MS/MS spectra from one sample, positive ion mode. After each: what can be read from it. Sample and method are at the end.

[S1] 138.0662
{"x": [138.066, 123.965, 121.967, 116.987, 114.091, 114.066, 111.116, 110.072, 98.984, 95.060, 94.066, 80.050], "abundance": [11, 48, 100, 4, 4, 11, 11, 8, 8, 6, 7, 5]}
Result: Small ions: 95.060 C5H7N2+, 94.066 C6H8N+, 80.050 C5H6N+. Retention 56 s.

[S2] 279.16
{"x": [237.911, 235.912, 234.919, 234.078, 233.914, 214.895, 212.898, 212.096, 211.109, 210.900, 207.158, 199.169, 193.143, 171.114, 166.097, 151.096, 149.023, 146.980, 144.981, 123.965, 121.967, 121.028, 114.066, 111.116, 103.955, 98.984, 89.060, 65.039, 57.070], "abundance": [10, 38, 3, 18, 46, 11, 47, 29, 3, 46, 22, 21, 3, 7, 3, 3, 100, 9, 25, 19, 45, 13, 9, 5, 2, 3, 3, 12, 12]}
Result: Small ions: 114.066 C4H8N3O+, 65.039 C5H5+, 57.070 C4H9+. Retention 106 s.

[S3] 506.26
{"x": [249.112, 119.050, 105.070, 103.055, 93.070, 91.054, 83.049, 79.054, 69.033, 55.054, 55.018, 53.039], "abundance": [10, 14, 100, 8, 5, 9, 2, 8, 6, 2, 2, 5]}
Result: Small ions: 105.070 C8H9+, 103.055 C8H7+, 91.054 C7H7+, 79.054 C6H7+, 69.033 C4H5O+, 53.039 C4H5+. Retention 201 s.

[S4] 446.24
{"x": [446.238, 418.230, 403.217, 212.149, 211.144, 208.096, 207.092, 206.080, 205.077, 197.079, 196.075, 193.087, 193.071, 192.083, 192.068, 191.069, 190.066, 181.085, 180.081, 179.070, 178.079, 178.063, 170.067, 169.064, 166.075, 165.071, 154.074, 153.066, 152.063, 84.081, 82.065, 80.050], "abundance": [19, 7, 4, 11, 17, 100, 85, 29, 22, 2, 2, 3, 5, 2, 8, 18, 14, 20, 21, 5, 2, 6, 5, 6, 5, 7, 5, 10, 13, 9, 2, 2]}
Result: Small ions: 153.066 C7H9N2O2+, 84.081 C5H10N+. Retention 205 s.

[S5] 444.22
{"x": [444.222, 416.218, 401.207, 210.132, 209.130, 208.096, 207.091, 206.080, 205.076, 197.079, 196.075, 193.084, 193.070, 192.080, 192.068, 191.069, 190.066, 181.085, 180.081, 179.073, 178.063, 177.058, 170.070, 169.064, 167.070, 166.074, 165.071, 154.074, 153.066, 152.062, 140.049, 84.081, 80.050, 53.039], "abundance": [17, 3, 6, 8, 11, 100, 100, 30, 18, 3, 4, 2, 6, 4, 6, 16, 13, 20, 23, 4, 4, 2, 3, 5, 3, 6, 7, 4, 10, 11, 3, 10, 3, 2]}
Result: Small ions: 153.066 C7H9N2O2+, 84.081 C5H10N+. Retention 207 s.

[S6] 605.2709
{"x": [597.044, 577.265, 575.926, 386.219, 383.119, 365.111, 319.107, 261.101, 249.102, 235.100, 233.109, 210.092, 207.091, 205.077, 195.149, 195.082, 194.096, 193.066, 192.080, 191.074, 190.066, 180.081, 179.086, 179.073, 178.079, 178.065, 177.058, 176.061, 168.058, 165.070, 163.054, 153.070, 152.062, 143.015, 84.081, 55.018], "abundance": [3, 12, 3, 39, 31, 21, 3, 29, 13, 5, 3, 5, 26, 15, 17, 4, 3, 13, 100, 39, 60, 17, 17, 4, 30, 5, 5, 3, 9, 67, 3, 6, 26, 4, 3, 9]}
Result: Small ions: 165.070 C13H9+, 153.070 C12H9+, 55.018 C3H3O+. Retention 211 s.

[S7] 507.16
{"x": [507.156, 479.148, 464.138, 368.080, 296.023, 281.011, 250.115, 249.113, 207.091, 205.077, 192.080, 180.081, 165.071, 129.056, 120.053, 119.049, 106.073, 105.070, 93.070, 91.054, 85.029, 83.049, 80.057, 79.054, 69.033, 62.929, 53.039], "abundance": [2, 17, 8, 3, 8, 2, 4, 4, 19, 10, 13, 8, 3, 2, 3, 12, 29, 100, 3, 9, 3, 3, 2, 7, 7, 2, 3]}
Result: Small ions: 105.070 C8H9+, 91.054 C7H7+, 79.054 C6H7+, 69.033 C4H5O+. Retention 216 s.

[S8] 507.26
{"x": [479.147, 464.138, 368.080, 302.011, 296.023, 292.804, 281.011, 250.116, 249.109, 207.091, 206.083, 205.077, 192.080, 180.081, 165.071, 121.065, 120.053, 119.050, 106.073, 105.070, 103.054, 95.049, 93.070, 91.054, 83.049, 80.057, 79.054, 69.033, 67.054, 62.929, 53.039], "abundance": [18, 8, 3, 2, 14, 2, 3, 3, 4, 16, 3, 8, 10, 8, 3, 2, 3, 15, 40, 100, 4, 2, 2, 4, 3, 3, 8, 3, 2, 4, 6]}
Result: Small ions: 105.070 C8H9+, 79.054 C6H7+, 53.039 C4H5+. Retention 217 s.

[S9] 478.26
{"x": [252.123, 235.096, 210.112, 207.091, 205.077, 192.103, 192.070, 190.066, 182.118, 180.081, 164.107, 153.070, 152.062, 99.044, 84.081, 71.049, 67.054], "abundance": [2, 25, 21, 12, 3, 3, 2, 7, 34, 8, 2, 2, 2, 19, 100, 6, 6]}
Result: Small ions: 99.044 C5H7O2+, 84.081 C5H10N+, 71.049 C4H7O+, 67.054 C5H7+. Often a marker: 84.081 (lysine or pipecolate immonium); isomers are possible. Retention 218 s.

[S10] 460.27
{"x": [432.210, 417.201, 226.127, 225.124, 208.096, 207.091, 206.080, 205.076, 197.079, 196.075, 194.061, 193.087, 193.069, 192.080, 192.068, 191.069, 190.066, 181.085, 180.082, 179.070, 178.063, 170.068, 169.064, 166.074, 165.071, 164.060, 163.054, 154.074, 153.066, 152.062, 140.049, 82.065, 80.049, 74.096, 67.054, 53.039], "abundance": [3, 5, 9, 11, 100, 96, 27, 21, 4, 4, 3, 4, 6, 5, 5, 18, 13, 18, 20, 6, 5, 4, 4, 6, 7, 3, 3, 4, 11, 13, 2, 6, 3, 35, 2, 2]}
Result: Small ions: 165.071 C13H9+, 153.066 C7H9N2O2+, 82.065 C5H8N+, 74.096 C4H12N+. Retention 221 s.

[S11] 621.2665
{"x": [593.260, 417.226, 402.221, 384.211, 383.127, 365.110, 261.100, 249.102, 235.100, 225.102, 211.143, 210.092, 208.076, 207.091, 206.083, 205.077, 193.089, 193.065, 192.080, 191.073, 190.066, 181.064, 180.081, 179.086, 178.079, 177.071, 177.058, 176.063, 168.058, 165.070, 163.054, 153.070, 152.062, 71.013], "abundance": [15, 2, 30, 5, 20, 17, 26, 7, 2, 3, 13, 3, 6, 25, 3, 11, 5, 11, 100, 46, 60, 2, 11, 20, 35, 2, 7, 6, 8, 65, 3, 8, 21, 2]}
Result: Small ions: 165.070 C13H9+, 153.070 C12H9+. Retention 228 s.

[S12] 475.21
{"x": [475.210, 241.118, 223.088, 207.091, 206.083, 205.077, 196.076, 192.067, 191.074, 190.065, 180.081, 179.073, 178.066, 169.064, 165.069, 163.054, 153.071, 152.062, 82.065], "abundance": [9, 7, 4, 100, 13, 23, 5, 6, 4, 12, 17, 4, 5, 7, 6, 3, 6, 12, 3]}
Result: Small ions: 153.071 C12H9+. Retention 240 s.

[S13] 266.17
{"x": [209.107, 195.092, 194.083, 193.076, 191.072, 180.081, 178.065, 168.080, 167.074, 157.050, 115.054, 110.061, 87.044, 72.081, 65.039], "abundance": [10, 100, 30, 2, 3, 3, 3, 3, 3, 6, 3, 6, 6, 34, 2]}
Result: Small ions: 87.044 C4H7O2+, 72.081 C4H10N+. Retention 250 s.

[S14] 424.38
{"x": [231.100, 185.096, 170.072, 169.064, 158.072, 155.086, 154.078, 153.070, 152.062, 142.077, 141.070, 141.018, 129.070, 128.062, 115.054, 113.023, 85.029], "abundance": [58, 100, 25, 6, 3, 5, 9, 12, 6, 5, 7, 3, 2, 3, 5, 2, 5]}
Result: Small ions: 170.072 C10H8N3+, 153.070 C12H9+, 141.070 C11H9+, 115.054 C9H7+, 85.029 C4H5O2+. Retention 254 s.

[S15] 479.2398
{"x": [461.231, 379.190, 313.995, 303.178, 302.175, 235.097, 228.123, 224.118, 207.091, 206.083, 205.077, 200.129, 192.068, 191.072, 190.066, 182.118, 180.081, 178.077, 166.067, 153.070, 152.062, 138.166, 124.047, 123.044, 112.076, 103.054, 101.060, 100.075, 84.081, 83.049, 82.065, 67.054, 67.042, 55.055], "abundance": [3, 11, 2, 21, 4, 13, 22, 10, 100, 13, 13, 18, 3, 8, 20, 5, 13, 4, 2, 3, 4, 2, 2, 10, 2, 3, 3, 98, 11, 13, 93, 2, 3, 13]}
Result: Small ions: 123.044 C7H7O2+, 100.075 C5H10NO+, 84.081 C5H10N+, 83.049 C5H7O+, 82.065 C5H8N+, 55.055 C4H7+. Retention 254 s.

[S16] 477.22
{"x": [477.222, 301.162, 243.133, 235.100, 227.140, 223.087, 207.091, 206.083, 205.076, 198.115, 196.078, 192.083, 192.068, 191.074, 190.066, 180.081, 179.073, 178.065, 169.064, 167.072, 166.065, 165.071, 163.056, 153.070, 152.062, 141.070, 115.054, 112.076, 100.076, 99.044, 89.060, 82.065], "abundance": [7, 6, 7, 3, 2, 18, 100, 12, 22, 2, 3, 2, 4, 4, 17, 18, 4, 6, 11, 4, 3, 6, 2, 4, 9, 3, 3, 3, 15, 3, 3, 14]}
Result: Small ions: 100.076 C5H10NO+, 82.065 C5H8N+. Retention 254 s.

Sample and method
Source: Homo sapiens
Acquired on: Q Exactive
Preparation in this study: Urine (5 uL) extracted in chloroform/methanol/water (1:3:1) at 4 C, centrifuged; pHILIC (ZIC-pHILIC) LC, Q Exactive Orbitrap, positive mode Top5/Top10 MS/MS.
Run details: smoking: NonSmoker; extract: chloroform/methanol/water (1:3:1); method: pHILIC, Q Exactive, positive mode MS/MS; material: urine; clinical group: resistant hypertension patients
Dataset: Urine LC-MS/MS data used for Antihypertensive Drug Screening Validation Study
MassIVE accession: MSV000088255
